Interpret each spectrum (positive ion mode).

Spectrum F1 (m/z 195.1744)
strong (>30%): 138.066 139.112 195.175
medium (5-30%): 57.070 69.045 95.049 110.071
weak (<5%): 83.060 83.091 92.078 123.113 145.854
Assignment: Ion C13H23O+, likely [M+H]+ of C13H22O; structure open. Retention 18.4 min.

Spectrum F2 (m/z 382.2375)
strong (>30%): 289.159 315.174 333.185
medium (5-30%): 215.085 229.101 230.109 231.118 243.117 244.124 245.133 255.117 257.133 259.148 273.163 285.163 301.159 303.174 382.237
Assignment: Ion formula probably C24H32NO3+. (p = 0.65). Retention 18.4 min.
Annotated peaks: 273.163 C21H21+; 285.163 C22H21+ loss of C2H11NO3; 289.159 C21H21O+ loss of C3H11NO2; 301.159 C22H21O+ loss of C2H11NO2; 315.174 C23H23O+ loss of CH9NO2; 333.185 C23H25O2+ loss of CH7NO; 382.237 C24H32NO3+ (precursor)

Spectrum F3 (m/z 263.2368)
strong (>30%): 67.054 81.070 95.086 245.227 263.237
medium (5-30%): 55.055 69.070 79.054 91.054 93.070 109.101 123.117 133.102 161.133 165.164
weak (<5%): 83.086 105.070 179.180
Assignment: Composition C18H31O+; not identified further. Likely class: Fatty Acyls. (p = 1.00). Retention 18.4 min.
Annotated peaks: 55.055 C4H7+; 67.054 C5H7+; 69.070 C5H9+; 79.054 C6H7+; 81.070 C6H9+; 83.086 C6H11+; 91.054 C7H7+; 93.070 C7H9+; 95.086 C7H11+; 105.070 C8H9+; 109.101 C8H13+; 123.117 C9H15+; 133.102 C10H13+; 161.133 C12H17+; 165.164 C12H21+ loss of C6H10O; 179.180 C13H23+ loss of C5H8O; 245.227 C18H29+ loss of H2O; 263.237 C18H31O+ (precursor)

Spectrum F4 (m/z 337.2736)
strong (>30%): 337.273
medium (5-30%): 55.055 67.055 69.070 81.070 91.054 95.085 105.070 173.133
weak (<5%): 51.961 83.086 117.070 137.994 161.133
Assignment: [M+H]+ of C21H36O3; probably Pregnanetriol, CC(O)C1(O)CCC2C3CCC4CC(O)CCC4(C)C3CCC21C or a near isomer. Likely class: Steroids and steroid derivatives. (p = 0.73). Retention 18.4 min.
Ranked candidates: Pregnanetriol, CC(O)C1(O)CCC2C3CCC4CC(O)CCC4(C)C3CCC21C as [M+H]+: 44%; Rioprostil, CCCCC(C)(O)CC=CC1C(O)CC(=O)C1CCCCCCCO as [M+H-H2O]+: 6%; CC(O)C1CCC2C3CC(O)C4CC(O)CCC4(C)C3CCC12C as [M+H]+: 4%; CCC1(O)CCC2C3CC(O)C4CC(O)CCC4(C)C3CCC21C as [M+H]+: 3%; none of these: 43%
Annotated peaks: 55.055 C4H7+; 67.055 C5H7+; 69.070 C5H9+; 81.070 C6H9+; 83.086 C6H11+; 91.054 C7H7+; 95.085 C7H11+; 105.070 C8H9+; 117.070 C9H9+; 161.133 C12H17+; 173.133 C13H17+; 337.273 C21H37O3+ (precursor)

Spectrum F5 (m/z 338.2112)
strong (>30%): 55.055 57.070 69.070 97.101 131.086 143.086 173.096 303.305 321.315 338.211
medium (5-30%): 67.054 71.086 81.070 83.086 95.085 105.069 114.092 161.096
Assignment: By mass alone: 143.086 C11H11+, 131.086 C10H11+, 114.092 C6H12NO+, 97.101 C7H13+, 95.085 C7H11+, 83.086 C6H11+, 81.070 C6H9+, 71.086 C5H11+, 69.070 C5H9+, 67.054 C5H7+, 57.070 C4H9+, 55.055 C4H7+. No formula scored well. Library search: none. Retention 18.5 min.

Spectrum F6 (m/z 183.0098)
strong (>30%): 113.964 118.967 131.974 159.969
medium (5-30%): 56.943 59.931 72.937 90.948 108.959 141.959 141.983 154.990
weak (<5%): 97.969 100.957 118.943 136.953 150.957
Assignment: Reads as inorganic or metal-containing ion. (p = 0.80). Retention 18.5 min.

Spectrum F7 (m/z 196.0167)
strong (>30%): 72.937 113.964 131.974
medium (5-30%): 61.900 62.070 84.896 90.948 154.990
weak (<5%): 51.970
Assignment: Reads as inorganic or metal-containing ion. (p = 0.80). Retention 18.5 min.

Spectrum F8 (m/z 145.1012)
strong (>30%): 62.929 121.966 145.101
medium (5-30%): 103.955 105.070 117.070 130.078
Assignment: Composition C11H13+; not identified further. Possibly formed in the source. Some main peaks are unassigned, so the spectrum may be mixed. Retention 18.6 min.

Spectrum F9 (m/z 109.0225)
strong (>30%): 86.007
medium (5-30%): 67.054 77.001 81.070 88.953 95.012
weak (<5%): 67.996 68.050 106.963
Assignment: No formula scored well. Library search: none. Retention 18.6 min.

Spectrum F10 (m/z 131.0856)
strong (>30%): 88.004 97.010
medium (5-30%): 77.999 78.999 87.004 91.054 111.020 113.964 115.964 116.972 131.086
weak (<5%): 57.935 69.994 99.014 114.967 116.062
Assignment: Ion formula probably C10H11+. Some main peaks are unassigned, so the spectrum may be mixed. Retention 18.7 min.

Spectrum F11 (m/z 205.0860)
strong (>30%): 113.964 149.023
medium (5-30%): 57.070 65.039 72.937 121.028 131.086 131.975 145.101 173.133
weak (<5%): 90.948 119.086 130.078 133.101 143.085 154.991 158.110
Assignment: [M+H-H2O]+ of C12H14O4, probably Monobutyl phthalate, CCCCOC(=O)c1ccccc1C(=O)O. Likely class: Benzene and substituted derivatives. (p = 0.70). Retention 18.7 min.
Ranked candidates for C12H14O4 [M+H-H2O]+: Monobutyl phthalate, CCCCOC(=O)c1ccccc1C(=O)O: 70%; none of these: 30%
Annotated peaks: 57.070 C4H9+ (piece *CCCC); 65.039 C5H5+; 121.028 C7H5O2+ (piece *c1ccccc1C(=O)O); 131.086 C10H11+ loss of C2H2O3; 149.023 C8H5O3+ (piece *C(=O)c1ccccc1C(=O)O)

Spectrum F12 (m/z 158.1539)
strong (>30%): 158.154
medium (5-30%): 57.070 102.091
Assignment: Ion C9H20NO+, likely [M+H]+ of C9H19NO; structure open. This scan alone may not settle the call. (p = 0.91). Retention 18.8 min.
Annotated peaks: 57.070 C4H9+; 102.091 C5H12NO+ loss of C4H8; 158.154 C9H20NO+ (precursor)

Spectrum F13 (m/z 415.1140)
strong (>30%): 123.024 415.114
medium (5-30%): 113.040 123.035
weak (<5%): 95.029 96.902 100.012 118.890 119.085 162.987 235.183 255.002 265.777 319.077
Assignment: Ion C26H17F2O3+, likely [M+H]+ of C26H16F2O3; structure open. Likely class: Benzene and substituted derivatives. (p = 0.81). Retention 18.8 min.
Ranked candidates for C26H16F2O3 [M+H]+: O=C(c1ccc(F)cc1)c1ccc(Oc2ccc(C(=O)c3ccc(F)cc3)cc2)cc1: 49%; O=C(c1ccc(Oc2ccc(C(=O)c3cccc(F)c3)cc2)cc1)c1cccc(F)c1: 5%; none of these: 46%
Annotated peaks: 319.077 C20H12FO3+ loss of C6H5F; 415.114 C26H17F2O3+ (precursor)

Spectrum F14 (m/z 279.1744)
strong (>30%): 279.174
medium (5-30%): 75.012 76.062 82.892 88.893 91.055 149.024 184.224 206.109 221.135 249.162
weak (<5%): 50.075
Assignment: Composition C20H23O+; not identified further. Possibly formed in the source. Retention 18.8 min.

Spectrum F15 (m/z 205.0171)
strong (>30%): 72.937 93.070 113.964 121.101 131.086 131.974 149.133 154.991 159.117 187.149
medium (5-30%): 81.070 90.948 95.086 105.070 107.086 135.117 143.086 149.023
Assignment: Likely iron adduct ion: FeC7H9N4+. This scan alone may not settle the call. (p = 0.70). Retention 18.9 min.

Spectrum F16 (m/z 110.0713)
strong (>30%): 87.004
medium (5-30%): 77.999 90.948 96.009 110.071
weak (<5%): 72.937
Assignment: Ion formula probably C5H8N3+. This scan alone may not settle the call. Some main peaks are unassigned, so the spectrum may be mixed. Retention 18.9 min.

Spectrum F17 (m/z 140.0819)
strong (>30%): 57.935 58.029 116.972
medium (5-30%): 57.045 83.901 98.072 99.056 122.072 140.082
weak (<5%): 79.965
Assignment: Ion C6H10N3O+, likely [M+H]+ of C6H9N3O; structure open. Some main peaks are unassigned, so the spectrum may be mixed. Retention 19.0 min.

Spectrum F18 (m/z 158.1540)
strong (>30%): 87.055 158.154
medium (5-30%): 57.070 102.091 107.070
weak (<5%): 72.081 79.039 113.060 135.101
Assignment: Ion C9H20NO+, likely [M+H]+ of C9H19NO; structure open. (p = 0.78). Retention 19.3 min.
Annotated peaks: 57.070 C4H9+; 72.081 C4H10N+ loss of C5H10O; 102.091 C5H12NO+ loss of C4H8; 158.154 C9H20NO+ (precursor)

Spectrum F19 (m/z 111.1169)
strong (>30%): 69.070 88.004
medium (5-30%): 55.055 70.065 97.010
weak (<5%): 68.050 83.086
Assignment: Losses from the precursor: C3H6 to 69.070, C4H8 to 55.055. By mass alone: 69.070 C5H9+, 55.055 C4H7+. No formula scored well. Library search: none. Retention 19.3 min.

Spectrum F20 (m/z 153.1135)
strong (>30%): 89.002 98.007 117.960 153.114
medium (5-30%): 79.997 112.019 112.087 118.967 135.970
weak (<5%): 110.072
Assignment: Composition C7H13N4+; not identified further. This scan alone may not settle the call. Some main peaks are unassigned, so the spectrum may be mixed. Retention 19.3 min.

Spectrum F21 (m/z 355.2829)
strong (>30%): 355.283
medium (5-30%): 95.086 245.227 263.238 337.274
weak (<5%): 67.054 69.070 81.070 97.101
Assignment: Losses from the precursor: H2O to 337.274. By mass alone: 97.101 C7H13+, 95.086 C7H11+, 81.070 C6H9+, 69.070 C5H9+, 67.054 C5H7+. No formula scored well. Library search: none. Retention 19.5 min.

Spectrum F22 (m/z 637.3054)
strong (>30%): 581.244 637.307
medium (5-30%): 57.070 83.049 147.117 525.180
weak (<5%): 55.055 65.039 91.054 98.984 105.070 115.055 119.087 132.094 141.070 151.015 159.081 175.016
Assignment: Ion formula probably C33H51O8P2+. Another ion of the same compound would help confirm this. (p = 0.72). Retention 19.5 min.
Annotated peaks: 57.070 C4H9+; 83.049 C5H7O+; 119.087 C9H11+; 147.117 C11H15+; 175.016 C6H8O4P+; 525.180 C25H35O8P2+; 581.244 C29H43O8P2+ loss of C4H8; 637.307 C33H51O8P2+ (precursor)

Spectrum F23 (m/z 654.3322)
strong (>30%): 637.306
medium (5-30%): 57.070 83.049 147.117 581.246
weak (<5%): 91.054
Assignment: Tentatively CC(C)(C)c1ccc(OP2(=O)OCC3(CO2)COP(=O)(Oc2ccc(C(C)(C)C)cc2C(C)(C)C)OC3)c(C(C)(C)C)c1 (C33H50O8P2, [M+NH4]+). (p = 0.58). Retention 19.5 min.
Ranked candidates for C33H50O8P2 [M+NH4]+: CC(C)(C)c1ccc(OP2(=O)OCC3(CO2)COP(=O)(Oc2ccc(C(C)(C)C)cc2C(C)(C)C)OC3)c(C(C)(C)C)c1: 58%; none of these: 42%
Annotated peaks: 57.070 C4H9+; 83.049 C5H7O+; 147.117 C11H15+; 637.306 C33H51O8P2+ loss of NH3

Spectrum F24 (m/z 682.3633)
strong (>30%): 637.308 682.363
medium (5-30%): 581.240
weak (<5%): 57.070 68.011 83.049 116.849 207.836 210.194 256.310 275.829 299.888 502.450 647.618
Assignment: By mass alone: 83.049 C5H7O+, 57.070 C4H9+. No formula scored well. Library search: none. Retention 19.5 min.

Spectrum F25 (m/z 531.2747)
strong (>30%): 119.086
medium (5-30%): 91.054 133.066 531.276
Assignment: Ion formula probably C33H39O6+. Another ion of the same compound would help confirm this. (p = 0.81). Retention 19.6 min.
Annotated peaks: 91.054 C7H7+; 119.086 C9H11+; 133.066 C9H9O+; 531.276 C33H39O6+ (precursor)

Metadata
Organism: Camellia sinensis
MS platform: Thermo Q-Exactive Focus
Run details: material: dark tea leaves; treatment: Pu-erh tea; factory: Yunnan Menghai Tea Factory; time: 3 years storage
Study: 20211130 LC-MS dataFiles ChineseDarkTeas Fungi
